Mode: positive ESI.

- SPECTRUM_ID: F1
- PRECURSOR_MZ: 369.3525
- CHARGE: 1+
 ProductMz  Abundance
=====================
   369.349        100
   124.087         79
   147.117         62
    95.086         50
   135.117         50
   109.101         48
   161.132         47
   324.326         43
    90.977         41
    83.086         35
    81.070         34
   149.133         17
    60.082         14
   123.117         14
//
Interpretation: The ion is C27H45+. Likely class: Steroids and steroid derivatives. Retention time: 7.7 min.
Fragment ions: 81.070 C6H9+; 83.086 C6H11+; 95.086 C7H11+; 109.101 C8H13+; 123.117 C9H15+; 135.117 C10H15+; 147.117 C11H15+; 149.133 C11H17+; 161.132 C12H17+; 369.349 C27H45+ precursor
Structure candidates, most likely first: Cholestan-3-One, CC(C)CCCC(C)C1CCC2C3CCC4CC(=O)CCC4(C)C3CCC12C as [M+H-H2O]+: 0.18; 5-beta-cholestan-3-beta,6-beta-diol, CC(C)CCCC(C)C1CCC2C3CC(O)C4CC(O)CCC4(C)C3CCC12C as [M+H-2H2O]+: 0.07; 5beta-cholestane-3alpha,7alpha-diol, CC(C)CCCC(C)C1CCC2C3C(O)CC4CC(O)CCC4(C)C3CCC12C as [M+H-2H2O]+: 0.06; 5alpha-Hydroxycholesterol, CC(C)CCCC(C)C1CCC2C3CCC4(O)CC(O)CCC4(C)C3CCC12C as [M+H-2H2O]+: 0.06; CC(C)CCCC(C)C1CCC2C3CCC4CC(O)CC(O)C4(C)C3CCC12C as [M+H-2H2O]+: 0.05; something else: 0.58

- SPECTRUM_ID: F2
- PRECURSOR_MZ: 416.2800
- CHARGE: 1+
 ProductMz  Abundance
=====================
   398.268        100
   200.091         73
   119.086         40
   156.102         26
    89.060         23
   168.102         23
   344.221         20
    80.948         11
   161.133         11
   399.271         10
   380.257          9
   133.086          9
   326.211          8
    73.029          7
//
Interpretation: Ion C25H38NO4+, likely [M+H]+ of C25H37NO4; structure open. Retention time: 8.7 min.
Fragment ions: 73.029 C3H5O2+; 119.086 C9H11+; 156.102 C8H14NO2+; 161.133 C12H17+; 168.102 C9H14NO2+; 200.091 C9H14NO4+
Structure candidates for C25H37NO4 [M+H]+, most likely first: CC1CC(C)C2C(C=CC(C3(C)OC3C)C2C(=O)C2=C(O)C(C(C)C)N(C)C2=O)C1: 0.27; something else: 0.73

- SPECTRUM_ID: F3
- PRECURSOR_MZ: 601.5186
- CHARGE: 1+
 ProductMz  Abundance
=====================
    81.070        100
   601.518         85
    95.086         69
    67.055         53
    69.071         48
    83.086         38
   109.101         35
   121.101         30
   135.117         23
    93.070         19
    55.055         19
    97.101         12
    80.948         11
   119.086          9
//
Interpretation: Ion C39H69O4+, likely [M+H-H2O]+ of C39H70O5; structure open. Likely class: Glycerolipids. Retention time: 8.8 min.
Fragment ions: 55.055 C4H7+; 67.055 C5H7+; 69.071 C5H9+; 81.070 C6H9+; 83.086 C6H11+; 93.070 C7H9+; 95.086 C7H11+; 97.101 C7H13+; 109.101 C8H13+; 119.086 C9H11+; 121.101 C9H13+; 135.117 C10H15+; 601.518 C39H69O4+ precursor

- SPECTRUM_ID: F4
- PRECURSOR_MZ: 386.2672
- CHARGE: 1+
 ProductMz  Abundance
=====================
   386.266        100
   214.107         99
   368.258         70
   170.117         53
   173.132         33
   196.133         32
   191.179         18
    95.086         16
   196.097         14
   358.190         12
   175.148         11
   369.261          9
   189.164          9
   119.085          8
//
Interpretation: Neutral losses: H2O to 368.258. Low-mass fragments fit 119.085 C9H11+, 95.086 C7H11+. Formula: undetermined. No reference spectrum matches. Retention time: 9.2 min.

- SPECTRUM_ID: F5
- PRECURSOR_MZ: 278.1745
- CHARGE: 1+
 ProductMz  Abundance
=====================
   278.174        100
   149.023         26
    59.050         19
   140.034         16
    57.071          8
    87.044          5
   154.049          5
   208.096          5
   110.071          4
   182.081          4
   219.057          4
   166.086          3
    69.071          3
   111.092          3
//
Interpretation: Ion C16H24NO3+, likely [M+H]+ of C16H23NO3; structure open. Retention time: 9.8 min.
Fragment ions: 57.071 C4H9+; 59.050 C3H7O+; 69.071 C5H9+; 87.044 C4H7O2+; 140.034 C6H6NO3+; 149.023 C8H5O3+; 154.049 C7H8NO3+; 166.086 C9H12NO2+; 182.081 C9H12NO3+; 278.174 C16H24NO3+ precursor
Structure candidates for C16H23NO3 [M+H]+, most likely first: Hypocrellutin A, CC1CC(C)C2c3c(ccn(O)c3=O)OC(C)(C1)C2C: 0.06; CC1CC(C)C2c3c(ccn(O)c3=O)OC(C)C2(C)C1: 0.06; Cordypyridone B, C=CC1(C)CC(C)CC(C)C1c1c(O)ccn(O)c1=O: 0.04; something else: 0.84

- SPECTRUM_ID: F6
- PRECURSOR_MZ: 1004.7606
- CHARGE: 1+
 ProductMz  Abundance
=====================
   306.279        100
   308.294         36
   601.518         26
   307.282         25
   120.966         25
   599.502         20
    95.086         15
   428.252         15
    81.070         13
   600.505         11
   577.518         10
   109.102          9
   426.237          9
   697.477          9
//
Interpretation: Low-mass fragments fit 109.102 C8H13+, 95.086 C7H11+, 81.070 C6H9+. Formula: undetermined. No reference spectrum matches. Retention time: 10.0 min.

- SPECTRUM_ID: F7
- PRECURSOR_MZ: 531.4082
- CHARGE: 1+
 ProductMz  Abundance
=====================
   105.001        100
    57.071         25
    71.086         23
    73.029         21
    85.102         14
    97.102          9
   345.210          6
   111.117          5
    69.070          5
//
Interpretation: Likely CCCCCCCCCCCCOC(=O)CCSCCC(=O)OCCCCCCC(O)CCCCC or a close isomer (C30H58O5S, [M+H]+). Likely class: Carboxylic acids and derivatives. Retention time: 10.0 min.
Fragment ions: 57.071 C4H9+; 69.070 C5H9+; 71.086 C5H11+; 73.029 C3H5O2+; 85.102 C6H13+; 97.102 C7H13+; 105.001 C3H5O2S+; 111.117 C8H15+; 345.210 C18H33O4S+
Structure candidates for C30H58O5S [M+H]+, most likely first: Didodecyl 3,3'-sulphinylbispropionate, CCCCCCCCCCCCOC(=O)CC[S+]([O-])CCC(=O)OCCCCCCCCCCCC: 0.30; CCCCCCCCCCCCOC(=O)CCSCCC(=O)OCCCCCCC(O)CCCCC: 0.05; CCCCCCCCCCCCOC(=O)CCSCC(O)C(=O)OCCCCCCCCCCCC: 0.04; CC(C)CCCCCCCCCOC(=O)CC[S+]([O-])CCC(=O)OCCCCCCCCCC(C)C (in silico): 0.03; CCCCCCCCCCCCOC(=O)CCSCCC(=O)OCCCCCCCCCCCCO (in silico): 0.03; something else: 0.55

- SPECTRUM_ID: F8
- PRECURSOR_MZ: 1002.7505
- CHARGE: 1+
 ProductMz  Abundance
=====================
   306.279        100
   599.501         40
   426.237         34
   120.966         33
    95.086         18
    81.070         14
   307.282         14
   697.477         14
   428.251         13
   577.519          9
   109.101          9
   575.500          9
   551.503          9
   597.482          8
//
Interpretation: Low-mass fragments fit 109.101 C8H13+, 95.086 C7H11+, 81.070 C6H9+. Formula: undetermined. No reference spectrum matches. Retention time: 10.0 min.

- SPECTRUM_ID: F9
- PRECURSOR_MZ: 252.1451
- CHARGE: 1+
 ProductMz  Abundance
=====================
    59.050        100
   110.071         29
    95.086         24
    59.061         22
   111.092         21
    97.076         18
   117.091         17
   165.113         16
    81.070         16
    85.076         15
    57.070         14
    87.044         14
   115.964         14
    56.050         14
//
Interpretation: Formula candidates: C11H18N5O2+, score 0.58. If right, neutral C11H17N5O2, [M+H]+. Under C11H18N5O2+: main product ions: 165.113 C8H13N4+, 117.091 C6H13O2+, 111.092 C6H11N2+, 110.071 C5H8N3+, 97.076 C5H9N2+, 95.086 C7H11+, 87.044 C4H7O2+, 85.076 C4H9N2+, 81.070 C6H9+, 59.061 C2H7N2+, 59.050 C3H7O+, 57.070 C4H9+, 56.050 C3H6N+. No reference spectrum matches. Retention time: 10.4 min.

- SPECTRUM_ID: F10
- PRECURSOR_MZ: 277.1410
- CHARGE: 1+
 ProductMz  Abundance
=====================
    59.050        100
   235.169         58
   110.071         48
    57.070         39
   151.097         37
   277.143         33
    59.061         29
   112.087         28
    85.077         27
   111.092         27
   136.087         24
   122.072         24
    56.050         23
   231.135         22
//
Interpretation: Neutral losses: CH2O2 to 231.135. Low-mass fragments fit 151.097 C6H15O4+, 136.087 C7H10N3+, 122.072 C6H8N3+, 112.087 C5H10N3+, 111.092 C6H11N2+, 110.071 C5H8N3+, 85.077 C4H9N2+, 59.061 C2H7N2+, 59.050 C3H7O+, 57.070 C4H9+, 56.050 C3H6N+. Formula: undetermined. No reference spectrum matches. Retention time: 10.6 min.

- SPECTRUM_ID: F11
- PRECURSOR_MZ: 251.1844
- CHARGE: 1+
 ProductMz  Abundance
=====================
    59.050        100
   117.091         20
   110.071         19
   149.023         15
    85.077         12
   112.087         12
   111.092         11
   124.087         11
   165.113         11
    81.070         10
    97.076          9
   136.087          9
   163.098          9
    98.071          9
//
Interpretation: Ion C12H27O5+, likely [M+H]+ of C12H26O5; structure open. A better scan would help confirm this. Retention time: 10.7 min.
Fragment ions: 59.050 C3H7O+; 81.070 C6H9+; 117.091 C6H13O2+; 165.113 C7H17O4+
Structure candidates for C12H26O5 [M+H]+, most likely first: Tetrapropylene glycol, CC(O)COC(C)COC(C)COC(C)CO: 0.28; 3-[3-[3-(3-hydroxypropoxy)propoxy]propoxy]propan-1-ol, OCCCOCCCOCCCOCCCO: 0.04; CC(O)COC(C)COCC(C)OCC(C)O: 0.03; something else: 0.65

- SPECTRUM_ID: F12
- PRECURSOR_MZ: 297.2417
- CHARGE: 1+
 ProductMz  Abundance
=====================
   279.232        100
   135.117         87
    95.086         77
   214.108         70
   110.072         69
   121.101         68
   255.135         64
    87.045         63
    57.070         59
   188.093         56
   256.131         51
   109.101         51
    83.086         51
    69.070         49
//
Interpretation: The ion is C18H33O3+. Retention time: 10.8 min.

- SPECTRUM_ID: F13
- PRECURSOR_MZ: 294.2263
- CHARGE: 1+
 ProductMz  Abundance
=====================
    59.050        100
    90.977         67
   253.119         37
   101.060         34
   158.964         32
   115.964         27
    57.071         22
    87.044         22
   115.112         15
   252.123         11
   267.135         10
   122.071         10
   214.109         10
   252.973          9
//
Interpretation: Ion formula probably C14H32NO5+. A better scan would help confirm this. Retention time: 11.0 min.
Fragment ions: 57.071 C4H9+; 59.050 C3H7O+; 87.044 C4H7O2+; 101.060 C5H9O2+; 115.112 C7H15O+

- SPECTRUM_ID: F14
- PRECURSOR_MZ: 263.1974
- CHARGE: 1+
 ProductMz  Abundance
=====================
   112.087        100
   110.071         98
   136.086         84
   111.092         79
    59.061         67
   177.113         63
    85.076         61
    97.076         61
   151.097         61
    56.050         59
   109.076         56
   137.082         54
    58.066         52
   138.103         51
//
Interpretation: Low-mass fragments fit 138.103 C7H12N3+, 137.082 C6H9N4+, 112.087 C5H10N3+, 110.071 C5H8N3+, 85.076 C4H9N2+, 58.066 C3H8N+, 56.050 C3H6N+. Formula: undetermined. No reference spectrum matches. Retention time: 11.3 min.

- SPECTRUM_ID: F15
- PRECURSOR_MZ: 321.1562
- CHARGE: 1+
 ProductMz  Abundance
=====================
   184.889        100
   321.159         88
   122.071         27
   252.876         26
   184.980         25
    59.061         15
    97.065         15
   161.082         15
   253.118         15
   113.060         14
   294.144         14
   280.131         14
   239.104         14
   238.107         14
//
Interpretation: Low-mass fragments fit 122.071 C6H8N3+, 113.060 C6H9O2+, 97.065 C6H9O+. Formula: undetermined. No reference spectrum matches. Retention time: 11.7 min.

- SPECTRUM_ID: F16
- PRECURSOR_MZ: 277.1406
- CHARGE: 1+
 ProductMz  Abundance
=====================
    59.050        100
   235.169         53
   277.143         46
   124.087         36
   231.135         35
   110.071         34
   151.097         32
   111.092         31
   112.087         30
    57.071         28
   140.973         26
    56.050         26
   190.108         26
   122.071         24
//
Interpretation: Neutral losses: CH2O2 to 231.135. Low-mass fragments fit 124.087 C6H10N3+, 122.071 C6H8N3+, 112.087 C5H10N3+, 111.092 C6H11N2+, 110.071 C5H8N3+, 59.050 C3H7O+, 57.071 C4H9+, 56.050 C3H6N+. Formula: undetermined. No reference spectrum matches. Retention time: 11.9 min.

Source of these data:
MS platform: Q Exactive
Preparation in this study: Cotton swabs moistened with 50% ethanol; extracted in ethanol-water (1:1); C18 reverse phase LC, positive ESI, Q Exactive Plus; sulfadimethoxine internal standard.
Method: C18 positive ESI Q Exactive Plus
Run type: standard
Study: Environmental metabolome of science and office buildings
